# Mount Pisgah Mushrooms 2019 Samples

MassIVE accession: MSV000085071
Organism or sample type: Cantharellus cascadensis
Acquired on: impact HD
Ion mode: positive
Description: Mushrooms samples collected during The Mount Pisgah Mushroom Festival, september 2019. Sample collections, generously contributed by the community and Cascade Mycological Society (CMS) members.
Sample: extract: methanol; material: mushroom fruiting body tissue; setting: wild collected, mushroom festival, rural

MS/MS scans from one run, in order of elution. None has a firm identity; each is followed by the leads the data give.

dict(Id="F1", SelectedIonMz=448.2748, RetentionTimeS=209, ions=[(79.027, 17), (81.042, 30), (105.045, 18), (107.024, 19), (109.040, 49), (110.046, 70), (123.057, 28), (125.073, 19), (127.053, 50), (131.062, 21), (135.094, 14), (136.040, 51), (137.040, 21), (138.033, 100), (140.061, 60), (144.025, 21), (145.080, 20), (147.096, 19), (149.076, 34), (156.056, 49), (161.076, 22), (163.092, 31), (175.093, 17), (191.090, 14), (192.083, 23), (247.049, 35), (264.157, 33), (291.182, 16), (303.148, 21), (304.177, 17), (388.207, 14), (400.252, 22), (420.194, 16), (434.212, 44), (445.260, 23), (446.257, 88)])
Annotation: Fragments with one fitting formula: 109.040 C5H5N2O+, 105.045 C6H5N2+. No formula scored well. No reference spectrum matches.

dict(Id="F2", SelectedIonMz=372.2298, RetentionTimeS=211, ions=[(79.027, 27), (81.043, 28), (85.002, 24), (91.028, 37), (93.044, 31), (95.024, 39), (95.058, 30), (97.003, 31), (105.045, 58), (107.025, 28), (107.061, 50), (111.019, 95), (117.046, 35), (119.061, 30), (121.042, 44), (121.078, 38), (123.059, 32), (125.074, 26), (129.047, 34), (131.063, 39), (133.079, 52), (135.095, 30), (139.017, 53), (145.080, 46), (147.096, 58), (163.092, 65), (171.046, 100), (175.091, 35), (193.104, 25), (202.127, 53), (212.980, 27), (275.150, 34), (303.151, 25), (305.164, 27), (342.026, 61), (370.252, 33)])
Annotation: Fragments with one fitting formula: 111.019 C4H3N2O2+, 105.045 C6H5N2+, 95.024 C4H3N2O+, 93.044 C5H5N2+. No formula scored well. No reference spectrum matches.

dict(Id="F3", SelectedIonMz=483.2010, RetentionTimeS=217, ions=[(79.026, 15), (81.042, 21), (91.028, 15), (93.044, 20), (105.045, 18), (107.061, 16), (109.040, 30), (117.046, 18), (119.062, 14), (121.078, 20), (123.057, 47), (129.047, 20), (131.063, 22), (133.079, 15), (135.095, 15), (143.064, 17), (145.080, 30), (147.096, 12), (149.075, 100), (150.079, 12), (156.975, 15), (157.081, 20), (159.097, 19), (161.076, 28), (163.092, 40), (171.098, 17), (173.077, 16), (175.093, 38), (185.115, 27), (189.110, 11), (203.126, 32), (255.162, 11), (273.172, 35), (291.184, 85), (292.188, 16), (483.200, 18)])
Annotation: Fragments with one fitting formula: 107.061 C6H7N2+, 105.045 C6H5N2+. No formula scored well. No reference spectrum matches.

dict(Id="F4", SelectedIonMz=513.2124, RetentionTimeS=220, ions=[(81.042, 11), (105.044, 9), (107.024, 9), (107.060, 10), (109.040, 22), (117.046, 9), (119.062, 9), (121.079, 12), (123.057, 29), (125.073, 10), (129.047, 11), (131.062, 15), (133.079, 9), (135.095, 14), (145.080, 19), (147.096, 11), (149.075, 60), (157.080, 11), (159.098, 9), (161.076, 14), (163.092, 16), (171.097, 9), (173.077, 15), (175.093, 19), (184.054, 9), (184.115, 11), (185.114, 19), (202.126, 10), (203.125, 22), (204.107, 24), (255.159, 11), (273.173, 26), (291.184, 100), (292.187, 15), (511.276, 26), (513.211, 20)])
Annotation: Fragments with one fitting formula: 109.040 C5H5N2O+, 107.060 C6H7N2+, 105.044 C6H5N2+. No formula scored well. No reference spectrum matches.

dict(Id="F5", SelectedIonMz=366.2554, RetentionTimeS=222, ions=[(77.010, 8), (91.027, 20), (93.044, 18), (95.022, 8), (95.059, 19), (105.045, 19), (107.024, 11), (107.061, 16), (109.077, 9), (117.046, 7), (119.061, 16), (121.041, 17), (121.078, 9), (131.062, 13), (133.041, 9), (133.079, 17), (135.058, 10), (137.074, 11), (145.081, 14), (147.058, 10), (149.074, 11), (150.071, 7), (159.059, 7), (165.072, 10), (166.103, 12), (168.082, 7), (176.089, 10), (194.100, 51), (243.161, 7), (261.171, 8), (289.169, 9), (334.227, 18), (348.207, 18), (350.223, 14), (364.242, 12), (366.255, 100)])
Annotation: Fragments with one fitting formula: 107.061 C6H7N2+, 105.045 C6H5N2+. No formula scored well. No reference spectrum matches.

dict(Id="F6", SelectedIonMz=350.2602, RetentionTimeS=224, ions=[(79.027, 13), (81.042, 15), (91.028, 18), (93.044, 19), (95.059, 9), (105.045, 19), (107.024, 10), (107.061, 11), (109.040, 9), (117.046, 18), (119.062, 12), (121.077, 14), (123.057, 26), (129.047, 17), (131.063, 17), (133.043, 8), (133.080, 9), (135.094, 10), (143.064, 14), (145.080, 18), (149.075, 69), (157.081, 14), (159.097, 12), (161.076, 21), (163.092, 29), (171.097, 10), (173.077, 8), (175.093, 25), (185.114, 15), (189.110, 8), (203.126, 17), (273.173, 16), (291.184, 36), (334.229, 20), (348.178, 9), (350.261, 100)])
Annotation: Fragments with one fitting formula: 109.040 C5H5N2O+, 105.045 C6H5N2+. No formula scored well. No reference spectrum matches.

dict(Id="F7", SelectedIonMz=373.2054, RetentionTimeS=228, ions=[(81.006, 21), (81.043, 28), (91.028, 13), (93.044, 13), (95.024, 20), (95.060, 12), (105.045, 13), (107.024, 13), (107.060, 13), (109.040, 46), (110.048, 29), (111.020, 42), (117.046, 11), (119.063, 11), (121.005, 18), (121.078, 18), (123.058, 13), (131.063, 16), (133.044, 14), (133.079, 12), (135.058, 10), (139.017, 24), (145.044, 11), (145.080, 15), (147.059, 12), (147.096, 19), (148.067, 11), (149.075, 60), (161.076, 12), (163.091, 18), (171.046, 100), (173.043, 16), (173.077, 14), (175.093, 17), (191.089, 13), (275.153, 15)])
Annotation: Fragments with one fitting formula: 107.060 C6H7N2+, 105.045 C6H5N2+, 95.060 C5H7N2+, 95.024 C4H3N2O+, 93.044 C5H5N2+. No formula scored well. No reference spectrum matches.

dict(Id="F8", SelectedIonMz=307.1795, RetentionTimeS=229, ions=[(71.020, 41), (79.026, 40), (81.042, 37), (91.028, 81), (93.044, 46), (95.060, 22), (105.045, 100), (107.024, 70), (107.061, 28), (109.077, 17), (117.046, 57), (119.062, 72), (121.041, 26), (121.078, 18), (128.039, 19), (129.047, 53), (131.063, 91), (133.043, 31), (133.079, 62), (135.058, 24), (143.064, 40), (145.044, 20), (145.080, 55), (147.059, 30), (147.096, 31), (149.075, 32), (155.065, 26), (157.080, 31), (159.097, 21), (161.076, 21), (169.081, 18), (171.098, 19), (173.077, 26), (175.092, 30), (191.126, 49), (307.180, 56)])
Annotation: Fragments with one fitting formula: 109.077 C6H9N2+, 107.061 C6H7N2+, 105.045 C6H5N2+, 95.060 C5H7N2+. No formula scored well. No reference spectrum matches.

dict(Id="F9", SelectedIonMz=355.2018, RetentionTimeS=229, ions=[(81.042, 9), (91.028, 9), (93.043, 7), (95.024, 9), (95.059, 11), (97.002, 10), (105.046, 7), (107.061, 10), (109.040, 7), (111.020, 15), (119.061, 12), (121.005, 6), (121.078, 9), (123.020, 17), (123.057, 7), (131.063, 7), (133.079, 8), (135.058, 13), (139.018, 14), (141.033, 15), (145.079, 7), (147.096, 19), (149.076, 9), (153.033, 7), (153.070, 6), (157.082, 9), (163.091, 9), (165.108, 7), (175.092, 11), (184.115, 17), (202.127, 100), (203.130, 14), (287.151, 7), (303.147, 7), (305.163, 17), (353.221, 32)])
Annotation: Ion formula probably C21H27N2O3+. Much of the strong signal is not assigned to this ion.

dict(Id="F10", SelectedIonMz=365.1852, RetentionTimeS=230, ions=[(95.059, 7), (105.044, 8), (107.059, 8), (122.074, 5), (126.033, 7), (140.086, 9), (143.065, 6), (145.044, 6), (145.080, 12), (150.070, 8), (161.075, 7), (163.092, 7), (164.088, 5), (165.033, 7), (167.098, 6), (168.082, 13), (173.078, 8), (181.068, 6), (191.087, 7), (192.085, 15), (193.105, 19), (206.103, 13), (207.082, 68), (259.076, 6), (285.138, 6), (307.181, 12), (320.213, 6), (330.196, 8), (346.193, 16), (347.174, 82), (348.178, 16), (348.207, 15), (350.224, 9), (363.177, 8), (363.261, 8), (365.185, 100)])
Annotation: Losses from the precursor: H2O to 347.174. Fragments with one fitting formula: 105.044 C6H5N2+. No formula scored well. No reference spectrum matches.

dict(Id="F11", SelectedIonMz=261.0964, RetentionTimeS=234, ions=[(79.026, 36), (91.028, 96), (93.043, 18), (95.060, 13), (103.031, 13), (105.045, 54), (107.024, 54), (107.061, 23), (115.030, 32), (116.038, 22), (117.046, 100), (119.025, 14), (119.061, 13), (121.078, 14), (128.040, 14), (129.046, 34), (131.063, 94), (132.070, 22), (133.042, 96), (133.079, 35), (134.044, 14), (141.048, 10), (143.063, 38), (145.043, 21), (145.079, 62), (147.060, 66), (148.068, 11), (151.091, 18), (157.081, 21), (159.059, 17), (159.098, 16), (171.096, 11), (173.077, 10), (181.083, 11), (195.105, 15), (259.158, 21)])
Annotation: Fragments with one fitting formula: 95.060 C5H7N2+, 91.028 C5H3N2+. No formula scored well. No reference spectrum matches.

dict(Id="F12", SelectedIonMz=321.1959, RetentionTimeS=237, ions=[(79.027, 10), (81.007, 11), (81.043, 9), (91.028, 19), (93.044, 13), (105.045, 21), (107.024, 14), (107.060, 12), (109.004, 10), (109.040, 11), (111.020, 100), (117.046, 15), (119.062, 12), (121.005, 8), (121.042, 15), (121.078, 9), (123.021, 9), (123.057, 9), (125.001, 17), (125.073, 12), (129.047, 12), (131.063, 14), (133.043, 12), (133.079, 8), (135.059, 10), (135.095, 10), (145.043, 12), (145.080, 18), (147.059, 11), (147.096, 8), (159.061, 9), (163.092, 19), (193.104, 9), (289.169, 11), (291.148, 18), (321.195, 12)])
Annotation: Losses from the precursor: CH4O to 289.169. Fragments with one fitting formula: 109.040 C5H5N2O+, 107.060 C6H7N2+, 105.045 C6H5N2+, 93.044 C5H5N2+. No formula scored well. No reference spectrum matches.

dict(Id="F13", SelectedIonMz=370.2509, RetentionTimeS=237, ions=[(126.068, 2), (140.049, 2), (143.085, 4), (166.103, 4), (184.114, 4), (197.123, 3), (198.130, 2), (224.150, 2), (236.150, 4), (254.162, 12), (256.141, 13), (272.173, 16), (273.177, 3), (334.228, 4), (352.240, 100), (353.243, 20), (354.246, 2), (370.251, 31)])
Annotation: Losses from the precursor: H2O to 352.240. Tentative formulas, best first: C22H32N3O2+ (score 0.46, explains 34%). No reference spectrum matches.

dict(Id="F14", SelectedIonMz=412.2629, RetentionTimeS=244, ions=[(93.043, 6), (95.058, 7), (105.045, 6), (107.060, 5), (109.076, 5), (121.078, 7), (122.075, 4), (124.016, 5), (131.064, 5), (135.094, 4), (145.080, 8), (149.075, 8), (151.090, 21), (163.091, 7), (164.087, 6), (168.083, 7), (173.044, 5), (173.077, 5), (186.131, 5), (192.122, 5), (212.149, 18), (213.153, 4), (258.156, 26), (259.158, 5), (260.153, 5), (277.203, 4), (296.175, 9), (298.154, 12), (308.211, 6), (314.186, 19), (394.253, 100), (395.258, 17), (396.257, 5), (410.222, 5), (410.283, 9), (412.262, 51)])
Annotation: Fragments with one fitting formula: 109.076 C6H9N2+, 107.060 C6H7N2+, 105.045 C6H5N2+. No formula scored well. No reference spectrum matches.

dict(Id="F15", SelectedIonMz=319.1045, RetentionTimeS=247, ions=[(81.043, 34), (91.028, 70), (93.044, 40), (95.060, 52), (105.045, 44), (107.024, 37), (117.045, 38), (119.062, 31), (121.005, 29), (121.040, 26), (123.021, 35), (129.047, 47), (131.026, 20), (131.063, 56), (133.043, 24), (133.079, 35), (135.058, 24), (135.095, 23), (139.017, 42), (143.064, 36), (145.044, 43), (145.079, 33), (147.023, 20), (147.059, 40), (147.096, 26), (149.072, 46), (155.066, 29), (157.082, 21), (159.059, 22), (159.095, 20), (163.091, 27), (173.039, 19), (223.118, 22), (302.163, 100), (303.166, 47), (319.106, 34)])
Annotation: Fragments with one fitting formula: 105.045 C6H5N2+, 95.060 C5H7N2+. No formula scored well. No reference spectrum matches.

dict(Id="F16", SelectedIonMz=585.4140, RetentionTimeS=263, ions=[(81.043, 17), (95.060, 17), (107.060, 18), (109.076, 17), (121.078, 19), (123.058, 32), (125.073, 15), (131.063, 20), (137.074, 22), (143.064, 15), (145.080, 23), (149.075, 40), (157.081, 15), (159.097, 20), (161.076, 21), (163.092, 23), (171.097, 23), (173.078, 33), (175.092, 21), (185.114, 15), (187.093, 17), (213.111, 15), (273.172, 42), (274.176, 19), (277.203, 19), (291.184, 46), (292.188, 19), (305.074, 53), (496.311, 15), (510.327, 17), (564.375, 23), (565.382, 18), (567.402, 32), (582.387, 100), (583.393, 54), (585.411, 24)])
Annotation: Losses from the precursor: H2O to 567.402. Fragments with one fitting formula: 109.076 C6H9N2+, 107.060 C6H7N2+, 95.060 C5H7N2+. No formula scored well. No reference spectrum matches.
